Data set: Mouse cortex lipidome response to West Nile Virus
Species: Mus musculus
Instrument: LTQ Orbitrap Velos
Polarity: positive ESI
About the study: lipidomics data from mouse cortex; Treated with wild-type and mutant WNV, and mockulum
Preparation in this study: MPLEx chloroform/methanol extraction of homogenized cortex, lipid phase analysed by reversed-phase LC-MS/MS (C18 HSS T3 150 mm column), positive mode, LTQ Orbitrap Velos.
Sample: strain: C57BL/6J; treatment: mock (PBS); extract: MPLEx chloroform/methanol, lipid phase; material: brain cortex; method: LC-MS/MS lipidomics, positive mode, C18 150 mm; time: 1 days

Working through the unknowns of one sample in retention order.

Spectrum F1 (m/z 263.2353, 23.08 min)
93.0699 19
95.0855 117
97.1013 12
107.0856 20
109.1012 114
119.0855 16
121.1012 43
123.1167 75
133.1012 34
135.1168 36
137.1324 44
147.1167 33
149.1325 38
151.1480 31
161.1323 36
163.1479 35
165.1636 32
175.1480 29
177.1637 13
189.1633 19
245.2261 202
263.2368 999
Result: Likely the lipid FA 18:2 (C18H32O2, [M+H-H2O]+).
Peak formulas, by exact mass: m/z 263.2368 C18H31O+ precursor; m/z 245.2261 C18H29+ (loss of H2O); m/z 189.1633 C14H21+ (loss of C4H10O); m/z 177.1637 C13H21+ (loss of C5H10O); m/z 175.1480 C13H19+ (loss of C5H12O); m/z 165.1636 C12H21+ (loss of C6H10O); m/z 163.1479 C12H19+ (loss of C6H12O); m/z 161.1323 C12H17+ (loss of C6H14O); m/z 151.1480 C11H19+ (loss of C7H12O); m/z 149.1325 C11H17+ (loss of C7H14O); m/z 147.1167 C11H15+ (loss of C7H16O); m/z 137.1324 C10H17+ (loss of C8H14O); m/z 135.1168 C10H15+ (loss of C8H16O); m/z 133.1012 C10H13+ (loss of C8H18O); m/z 123.1167 C9H15+ (loss of C9H16O); m/z 121.1012 C9H13+ (loss of C9H18O); m/z 119.0855 C9H11+ (loss of C9H20O); m/z 109.1012 C8H13+ (loss of C10H18O); m/z 107.0856 C8H11+ (loss of C10H20O); m/z 97.1013 C7H13+ (loss of C11H18O); m/z 95.0855 C7H11+ (loss of C11H20O); m/z 93.0699 C7H9+ (loss of C11H22O)

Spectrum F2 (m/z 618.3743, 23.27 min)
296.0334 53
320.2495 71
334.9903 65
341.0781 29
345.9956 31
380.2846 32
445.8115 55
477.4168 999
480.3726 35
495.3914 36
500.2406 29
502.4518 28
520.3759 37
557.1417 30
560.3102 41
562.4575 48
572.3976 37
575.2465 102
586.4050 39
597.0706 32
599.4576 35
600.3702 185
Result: A weak lead: PE 26:3;O, C31H56NO9P, [M+H]+. This scan alone may not settle the call.

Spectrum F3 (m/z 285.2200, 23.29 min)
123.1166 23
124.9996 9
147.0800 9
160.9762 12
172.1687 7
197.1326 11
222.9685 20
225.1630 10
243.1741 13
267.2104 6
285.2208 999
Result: Ion C20H29O+, likely [M+H]+ of C20H28O; structure open. Class: Prenol lipids.
Peak formulas, by exact mass: m/z 285.2208 C20H29O+ precursor; m/z 267.2104 C20H27+ (loss of H2O); m/z 243.1741 C17H23O+ (loss of C3H6); m/z 225.1630 C17H21+ (loss of C3H8O); m/z 197.1326 C15H17+ (loss of C5H12O); m/z 147.0800 C10H11O+ (loss of C10H18); m/z 123.1166 C9H15+ (loss of C11H14O)
Possible structures (probability): 0.39 7-Dehydroabietanone, CC(C)c1ccc2c(c1)C(=O)CC1C(C)(C)CCCC21C as [M+H]+; 0.03 CC(C)c1ccc2c(c1)C(O)CC1C2(C)CCC(O)C1(C)C as [M+H-H2O]+; 0.58 none of these

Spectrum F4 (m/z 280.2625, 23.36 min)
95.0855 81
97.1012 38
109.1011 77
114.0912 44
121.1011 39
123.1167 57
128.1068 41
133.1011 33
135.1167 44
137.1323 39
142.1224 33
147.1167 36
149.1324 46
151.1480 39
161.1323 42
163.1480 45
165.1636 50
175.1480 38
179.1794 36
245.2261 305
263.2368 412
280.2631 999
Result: Likely the lipid FA 18:2 amide (C18H33NO, [M+H]+).
Peak formulas, by exact mass: m/z 280.2631 C18H34NO+ precursor; m/z 263.2368 C18H31O+ (loss of NH3); m/z 245.2261 C18H29+ (loss of H2O + NH3); m/z 179.1794 C13H23+ (loss of C5H11NO); m/z 165.1636 C12H21+ (loss of C6H13NO); m/z 163.1480 C12H19+ (loss of C6H15NO); m/z 151.1480 C11H19+ (loss of C7H15NO); m/z 149.1324 C11H17+ (loss of C7H17NO); m/z 147.1167 C11H15+ (loss of C7H19NO); m/z 142.1224 C8H16NO+ (loss of C10H18); m/z 137.1323 C10H17+ (loss of C8H17NO); m/z 135.1167 C10H15+ (loss of C8H19NO); m/z 133.1011 C10H13+ (loss of C8H21NO); m/z 128.1068 C7H14NO+ (loss of C11H20); m/z 123.1167 C9H15+ (loss of C9H19NO); m/z 121.1011 C9H13+ (loss of C9H21NO); m/z 114.0912 C6H12NO+ (loss of C12H22); m/z 109.1011 C8H13+ (loss of C10H21NO); m/z 97.1012 C7H13+ (loss of C11H21NO); m/z 95.0855 C7H11+ (loss of C11H23NO)

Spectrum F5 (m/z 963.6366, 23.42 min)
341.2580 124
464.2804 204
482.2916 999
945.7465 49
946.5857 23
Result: A weak lead: LPE 18:0, C23H48NO7P, [2M+H]+. Another ion of the same compound would help confirm this.
Peak formulas, by exact mass: m/z 464.2804 C29H38NO4+; m/z 341.2580 C22H33N2O+

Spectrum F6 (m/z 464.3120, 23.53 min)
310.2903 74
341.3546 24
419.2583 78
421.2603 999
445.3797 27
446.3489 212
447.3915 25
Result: Ion C23H47NO6P+, likely [M+H]+ of C23H46NO6P; structure open. This scan alone may not settle the call.

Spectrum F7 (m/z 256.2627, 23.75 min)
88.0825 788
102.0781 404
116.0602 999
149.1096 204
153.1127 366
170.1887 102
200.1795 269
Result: Tentative composition C16H34NO+.

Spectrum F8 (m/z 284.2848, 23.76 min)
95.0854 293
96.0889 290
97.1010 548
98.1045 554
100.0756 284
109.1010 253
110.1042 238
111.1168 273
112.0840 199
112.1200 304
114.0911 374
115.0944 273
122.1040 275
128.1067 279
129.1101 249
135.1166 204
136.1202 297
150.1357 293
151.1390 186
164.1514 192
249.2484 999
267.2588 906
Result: Losses from the precursor: NH3 to 267.2588, H2O + NH3 to 249.2484. Formula: undetermined. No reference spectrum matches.
